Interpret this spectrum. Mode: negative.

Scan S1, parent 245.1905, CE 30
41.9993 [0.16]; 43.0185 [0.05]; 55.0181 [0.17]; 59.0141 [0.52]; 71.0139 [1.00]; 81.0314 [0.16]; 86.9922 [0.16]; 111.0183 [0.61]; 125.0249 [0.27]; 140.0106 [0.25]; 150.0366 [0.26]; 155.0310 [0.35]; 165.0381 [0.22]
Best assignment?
Ion formula probably C17H25O-. Another ion of the same compound would help confirm this. Some main peaks are unassigned, so the spectrum may be mixed. The spectrum may be mixed. RT = 84 s

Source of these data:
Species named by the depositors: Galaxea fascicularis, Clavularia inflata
MS platform: ABI Sciex 6600 TripleTOF
Sample metadata: time: 72 h; material: whole coral holobiont; method: HILIC, negative mode; treatment: control (27 °C); chromatography: HILIC; ACQUITY UPLC BEH Amide (100 x 2.1mm,1.7um)
Title: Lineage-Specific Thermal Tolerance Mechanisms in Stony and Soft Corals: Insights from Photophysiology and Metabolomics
